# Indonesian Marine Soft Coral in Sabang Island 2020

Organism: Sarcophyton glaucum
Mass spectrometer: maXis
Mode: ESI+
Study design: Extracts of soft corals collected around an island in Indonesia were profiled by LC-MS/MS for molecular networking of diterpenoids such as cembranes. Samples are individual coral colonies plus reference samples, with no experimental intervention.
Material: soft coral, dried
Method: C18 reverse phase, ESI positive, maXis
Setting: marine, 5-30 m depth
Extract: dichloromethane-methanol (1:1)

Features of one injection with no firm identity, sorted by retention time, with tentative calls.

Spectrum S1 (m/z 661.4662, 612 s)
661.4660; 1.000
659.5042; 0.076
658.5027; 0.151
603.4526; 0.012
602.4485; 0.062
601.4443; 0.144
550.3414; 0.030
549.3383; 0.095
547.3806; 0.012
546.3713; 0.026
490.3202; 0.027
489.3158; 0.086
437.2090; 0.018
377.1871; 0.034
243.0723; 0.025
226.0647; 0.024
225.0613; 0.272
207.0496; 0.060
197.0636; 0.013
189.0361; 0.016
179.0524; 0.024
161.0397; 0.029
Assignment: Ion formula probably C37H66NaO8+. Confidence 0.59.
Assigned peaks: 661.4660: C37H66NaO8+ (precursor); 601.4443: C35H62NaO6+ (loss of C2H4O2); 549.3383: C29H50NaO8+; 225.0613: C7H13O8+; 207.0496: C7H11O7+; 189.0361: C5H10NaO6+

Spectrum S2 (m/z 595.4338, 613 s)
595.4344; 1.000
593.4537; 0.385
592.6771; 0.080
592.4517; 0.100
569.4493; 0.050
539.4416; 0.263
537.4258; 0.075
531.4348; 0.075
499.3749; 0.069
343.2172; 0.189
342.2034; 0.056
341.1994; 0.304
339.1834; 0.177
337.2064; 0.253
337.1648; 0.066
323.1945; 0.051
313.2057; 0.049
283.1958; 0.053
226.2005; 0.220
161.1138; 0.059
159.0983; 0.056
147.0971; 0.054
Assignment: Not annotated.

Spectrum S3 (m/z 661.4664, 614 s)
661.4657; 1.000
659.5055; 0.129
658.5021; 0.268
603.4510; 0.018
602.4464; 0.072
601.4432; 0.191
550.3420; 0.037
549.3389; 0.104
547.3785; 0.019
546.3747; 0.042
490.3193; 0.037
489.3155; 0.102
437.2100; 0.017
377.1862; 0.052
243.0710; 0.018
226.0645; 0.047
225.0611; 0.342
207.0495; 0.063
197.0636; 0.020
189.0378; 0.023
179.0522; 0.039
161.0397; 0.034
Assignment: Ion formula probably C37H66NaO8+.

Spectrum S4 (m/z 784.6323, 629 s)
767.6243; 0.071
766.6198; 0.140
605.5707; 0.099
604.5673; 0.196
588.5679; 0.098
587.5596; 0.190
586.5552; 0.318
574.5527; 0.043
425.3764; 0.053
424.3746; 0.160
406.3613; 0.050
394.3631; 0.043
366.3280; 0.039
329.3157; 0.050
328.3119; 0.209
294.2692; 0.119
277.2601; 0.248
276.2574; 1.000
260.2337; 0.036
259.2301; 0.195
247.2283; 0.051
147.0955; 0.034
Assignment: Losses from the precursor: H2O to 766.6198, C6H12O6 to 604.5673.

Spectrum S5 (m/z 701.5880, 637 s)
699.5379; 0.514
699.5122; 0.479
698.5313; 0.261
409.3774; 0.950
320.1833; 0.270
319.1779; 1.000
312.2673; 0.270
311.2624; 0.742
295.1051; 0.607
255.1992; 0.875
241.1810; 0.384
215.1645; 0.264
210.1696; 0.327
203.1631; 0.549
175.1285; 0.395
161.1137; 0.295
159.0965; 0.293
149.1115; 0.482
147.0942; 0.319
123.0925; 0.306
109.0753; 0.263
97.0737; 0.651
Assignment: Unassigned.

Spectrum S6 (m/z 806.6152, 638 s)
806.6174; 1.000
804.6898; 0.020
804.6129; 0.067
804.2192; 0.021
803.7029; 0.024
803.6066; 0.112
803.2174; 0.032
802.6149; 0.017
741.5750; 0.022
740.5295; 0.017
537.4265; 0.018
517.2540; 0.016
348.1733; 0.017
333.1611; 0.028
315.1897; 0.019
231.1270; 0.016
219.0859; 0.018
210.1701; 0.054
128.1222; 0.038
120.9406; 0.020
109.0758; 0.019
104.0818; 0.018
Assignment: By mass alone: 109.0758 C6H9N2+, 104.0818 C3H10N3O+.

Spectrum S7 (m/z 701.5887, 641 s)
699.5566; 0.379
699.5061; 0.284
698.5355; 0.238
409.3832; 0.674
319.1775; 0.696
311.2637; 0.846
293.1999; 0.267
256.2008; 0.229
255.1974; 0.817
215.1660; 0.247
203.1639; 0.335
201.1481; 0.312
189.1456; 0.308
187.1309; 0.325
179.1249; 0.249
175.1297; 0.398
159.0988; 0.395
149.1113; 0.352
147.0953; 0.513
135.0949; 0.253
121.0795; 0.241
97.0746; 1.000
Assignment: Unassigned.

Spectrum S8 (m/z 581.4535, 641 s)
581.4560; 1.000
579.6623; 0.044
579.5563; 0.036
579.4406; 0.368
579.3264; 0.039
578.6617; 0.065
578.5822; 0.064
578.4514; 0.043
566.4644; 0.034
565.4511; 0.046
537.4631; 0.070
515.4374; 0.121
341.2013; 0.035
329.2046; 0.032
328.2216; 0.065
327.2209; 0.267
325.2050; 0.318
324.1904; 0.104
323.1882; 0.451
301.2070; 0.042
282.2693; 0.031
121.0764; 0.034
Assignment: Losses from the precursor: CO2 to 537.4631.

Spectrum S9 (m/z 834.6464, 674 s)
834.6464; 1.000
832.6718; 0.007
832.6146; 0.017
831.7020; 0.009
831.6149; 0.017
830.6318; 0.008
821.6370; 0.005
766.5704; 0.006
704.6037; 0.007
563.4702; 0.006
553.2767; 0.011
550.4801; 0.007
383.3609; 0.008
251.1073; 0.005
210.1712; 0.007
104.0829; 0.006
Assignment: Ion formula probably C47H89NNaO9+. This ion alone may not settle the call.

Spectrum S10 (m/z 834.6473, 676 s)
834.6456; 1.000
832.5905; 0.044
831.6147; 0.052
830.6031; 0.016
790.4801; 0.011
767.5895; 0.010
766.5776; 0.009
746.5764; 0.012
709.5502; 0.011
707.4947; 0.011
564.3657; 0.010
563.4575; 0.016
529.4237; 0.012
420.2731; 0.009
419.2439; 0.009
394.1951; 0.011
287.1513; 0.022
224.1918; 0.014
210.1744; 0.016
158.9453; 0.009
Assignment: Ion formula probably C47H89NNaO9+. This ion alone may not settle the call.

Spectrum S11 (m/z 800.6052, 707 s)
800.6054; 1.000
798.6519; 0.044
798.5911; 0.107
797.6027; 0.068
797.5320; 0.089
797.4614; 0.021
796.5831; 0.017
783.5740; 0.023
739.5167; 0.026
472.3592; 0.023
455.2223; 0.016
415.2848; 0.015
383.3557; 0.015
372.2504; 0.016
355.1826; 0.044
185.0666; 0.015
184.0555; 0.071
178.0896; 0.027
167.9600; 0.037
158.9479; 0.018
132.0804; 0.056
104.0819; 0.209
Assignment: By mass alone: 132.0804 C9H10N+, 104.0819 C3H10N3O+.

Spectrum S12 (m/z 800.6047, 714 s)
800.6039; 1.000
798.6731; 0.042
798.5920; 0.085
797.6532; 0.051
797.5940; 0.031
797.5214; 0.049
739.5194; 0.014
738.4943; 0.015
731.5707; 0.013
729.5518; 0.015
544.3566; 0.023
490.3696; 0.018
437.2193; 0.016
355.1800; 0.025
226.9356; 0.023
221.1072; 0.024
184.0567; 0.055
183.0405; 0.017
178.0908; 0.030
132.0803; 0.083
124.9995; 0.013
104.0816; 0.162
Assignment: By mass alone: 132.0803 C9H10N+, 104.0816 C3H10N3O+.

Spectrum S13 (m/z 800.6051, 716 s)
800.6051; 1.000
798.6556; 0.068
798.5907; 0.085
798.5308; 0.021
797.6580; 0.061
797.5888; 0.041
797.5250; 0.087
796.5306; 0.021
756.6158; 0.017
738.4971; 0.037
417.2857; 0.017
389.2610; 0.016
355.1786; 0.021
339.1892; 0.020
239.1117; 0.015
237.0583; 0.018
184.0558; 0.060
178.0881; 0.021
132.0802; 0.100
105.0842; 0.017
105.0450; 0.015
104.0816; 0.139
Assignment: By mass alone: 132.0802 C9H10N+, 105.0450 C6H5N2+, 104.0816 C3H10N3O+.

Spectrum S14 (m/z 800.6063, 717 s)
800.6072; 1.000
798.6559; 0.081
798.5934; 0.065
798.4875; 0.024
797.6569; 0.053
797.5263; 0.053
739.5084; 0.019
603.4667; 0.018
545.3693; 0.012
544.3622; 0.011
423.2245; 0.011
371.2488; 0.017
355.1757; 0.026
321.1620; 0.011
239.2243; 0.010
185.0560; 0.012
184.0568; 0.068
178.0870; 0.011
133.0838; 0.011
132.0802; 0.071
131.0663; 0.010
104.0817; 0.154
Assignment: By mass alone: 132.0802 C9H10N+, 104.0817 C3H10N3O+.

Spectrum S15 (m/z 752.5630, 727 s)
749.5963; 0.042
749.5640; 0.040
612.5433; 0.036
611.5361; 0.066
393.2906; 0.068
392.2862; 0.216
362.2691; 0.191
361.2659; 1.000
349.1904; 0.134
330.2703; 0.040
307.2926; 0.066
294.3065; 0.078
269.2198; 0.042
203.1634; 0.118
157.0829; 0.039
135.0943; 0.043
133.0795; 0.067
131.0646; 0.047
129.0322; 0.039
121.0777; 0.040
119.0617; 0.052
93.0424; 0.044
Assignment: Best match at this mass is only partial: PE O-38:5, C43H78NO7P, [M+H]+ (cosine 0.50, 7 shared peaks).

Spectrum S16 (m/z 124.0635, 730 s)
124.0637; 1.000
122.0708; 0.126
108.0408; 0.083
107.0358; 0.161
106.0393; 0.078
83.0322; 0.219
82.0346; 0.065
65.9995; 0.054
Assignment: Losses from the precursor: NH3 to 107.0358.

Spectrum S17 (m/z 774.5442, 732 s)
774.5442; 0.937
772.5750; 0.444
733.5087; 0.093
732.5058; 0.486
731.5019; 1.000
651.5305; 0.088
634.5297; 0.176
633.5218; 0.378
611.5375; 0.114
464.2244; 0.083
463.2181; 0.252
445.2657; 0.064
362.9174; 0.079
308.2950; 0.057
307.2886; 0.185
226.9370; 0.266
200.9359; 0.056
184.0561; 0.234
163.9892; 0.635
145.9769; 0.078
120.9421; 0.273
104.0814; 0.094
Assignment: Losses from the precursor: C2H8NO4P to 633.5218. By mass alone: 104.0814 C3H10N3O+.

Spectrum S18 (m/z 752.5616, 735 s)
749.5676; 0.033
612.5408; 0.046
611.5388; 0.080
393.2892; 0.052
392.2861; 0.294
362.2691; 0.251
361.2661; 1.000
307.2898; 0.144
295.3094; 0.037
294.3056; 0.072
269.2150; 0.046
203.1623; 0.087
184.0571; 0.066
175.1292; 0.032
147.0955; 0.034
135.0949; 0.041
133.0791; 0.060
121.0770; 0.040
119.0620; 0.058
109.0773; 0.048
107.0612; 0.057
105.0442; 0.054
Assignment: By mass alone: 105.0442 C6H5N2+. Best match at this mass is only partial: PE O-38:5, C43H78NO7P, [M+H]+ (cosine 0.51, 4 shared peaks).

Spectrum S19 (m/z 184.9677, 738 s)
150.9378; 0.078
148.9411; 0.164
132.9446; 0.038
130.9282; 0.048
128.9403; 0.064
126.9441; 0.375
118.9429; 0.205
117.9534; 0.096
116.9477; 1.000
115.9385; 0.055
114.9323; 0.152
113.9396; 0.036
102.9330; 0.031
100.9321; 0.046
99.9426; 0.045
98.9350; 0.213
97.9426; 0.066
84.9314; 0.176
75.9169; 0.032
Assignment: Likely inorganic or metal-containing ion. Confidence 0.80.
